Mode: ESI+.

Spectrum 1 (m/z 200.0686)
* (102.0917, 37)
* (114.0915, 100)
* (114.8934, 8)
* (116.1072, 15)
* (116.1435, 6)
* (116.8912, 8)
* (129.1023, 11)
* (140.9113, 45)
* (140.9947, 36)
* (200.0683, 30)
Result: [M+K]+ of C7H15NO3, probably Carnitine, C[N+](C)(C)CC(O)CC(=O)O. Likely class: Organonitrogen compounds. Another ion of the same compound would help confirm this. Estimated probability 0.90. It comes off at 0.3 min.
Peaks:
200.0683 = C7H15KNO3+ (precursor)
140.9947 = C4H6KO3+ (C3H9N lost)
116.1072 = C6H14NO+ (CHKO2 lost)
114.0915 = C6H12NO+ (CH3KO2 lost)
102.0917 = C5H12NO+ (C2H3KO2 lost)

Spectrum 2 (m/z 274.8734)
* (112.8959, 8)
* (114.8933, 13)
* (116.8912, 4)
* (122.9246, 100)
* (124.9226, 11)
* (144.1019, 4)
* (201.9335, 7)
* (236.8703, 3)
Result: Reads as inorganic or metal-containing ion. Estimated probability 0.80. It comes off at 0.3 min.

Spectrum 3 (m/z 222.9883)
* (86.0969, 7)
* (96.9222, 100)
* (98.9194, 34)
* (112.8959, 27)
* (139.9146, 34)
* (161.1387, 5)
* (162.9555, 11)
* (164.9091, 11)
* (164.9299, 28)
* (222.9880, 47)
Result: Reads as inorganic or metal-containing ion. Estimated probability 0.80. It comes off at 0.3 min.

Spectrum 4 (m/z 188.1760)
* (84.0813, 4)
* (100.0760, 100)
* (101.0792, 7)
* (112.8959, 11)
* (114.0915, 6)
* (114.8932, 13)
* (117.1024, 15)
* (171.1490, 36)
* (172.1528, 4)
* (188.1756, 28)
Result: [M+H]+ of C9H21N3O; probably N1-Acetylspermidine, CC(=O)NCCCNCCCCN or a near isomer. Likely class: Carboximidic acids and derivatives. Estimated probability 0.75. It comes off at 0.3 min.
Structure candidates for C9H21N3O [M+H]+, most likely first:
0.38 N1-Acetylspermidine, CC(=O)NCCCNCCCCN
0.04 N8-Acetylspermidine, CC(=O)NCCCCNCCCN
0.58 something else
Peaks:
188.1756 = C9H22N3O+ (precursor)
171.1490 = C9H19N2O+ (NH3 lost)
117.1024 = C5H13N2O+ (C4H9N lost)
114.0915 = C6H12NO+ (C3H10N2 lost)
100.0760 = C5H10NO+ (C4H12N2 lost)

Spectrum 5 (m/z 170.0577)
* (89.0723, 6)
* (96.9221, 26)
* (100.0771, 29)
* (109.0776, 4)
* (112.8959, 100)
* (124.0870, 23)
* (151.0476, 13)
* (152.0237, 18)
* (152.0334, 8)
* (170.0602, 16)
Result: Best ion formula, uncertain: C9H9NNaO+. Another ion of the same compound would help confirm this. Much of the strong signal is not assigned to this ion. It comes off at 0.3 min.

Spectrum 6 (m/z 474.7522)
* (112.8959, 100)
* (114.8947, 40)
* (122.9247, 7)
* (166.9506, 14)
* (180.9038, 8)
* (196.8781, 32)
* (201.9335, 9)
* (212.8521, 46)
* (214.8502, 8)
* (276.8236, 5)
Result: Reads as inorganic or metal-containing ion. Estimated probability 0.80. It comes off at 0.4 min.

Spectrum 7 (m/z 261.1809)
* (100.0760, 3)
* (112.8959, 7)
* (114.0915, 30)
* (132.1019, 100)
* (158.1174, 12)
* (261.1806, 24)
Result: Best ion formula, uncertain: C12H25N2O4+. Estimated probability 0.85. It comes off at 0.4 min.
Peaks:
261.1806 = C12H25N2O4+ (precursor)
158.1174 = C8H16NO2+
132.1019 = C6H14NO2+
114.0915 = C6H12NO+

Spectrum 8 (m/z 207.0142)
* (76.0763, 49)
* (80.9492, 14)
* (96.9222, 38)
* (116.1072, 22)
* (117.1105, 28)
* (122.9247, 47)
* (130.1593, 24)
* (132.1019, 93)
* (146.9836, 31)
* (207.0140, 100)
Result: No annotation. It comes off at 0.4 min.

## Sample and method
Organism or sample type: Homo sapiens
MS platform: Q Exactive
Preparation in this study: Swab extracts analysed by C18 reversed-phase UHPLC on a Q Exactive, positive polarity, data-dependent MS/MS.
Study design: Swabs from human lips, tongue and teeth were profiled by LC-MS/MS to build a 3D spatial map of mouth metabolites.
Material: mouth swab
Method: C18 RP-UHPLC, Q Exactive, positive mode
Dataset: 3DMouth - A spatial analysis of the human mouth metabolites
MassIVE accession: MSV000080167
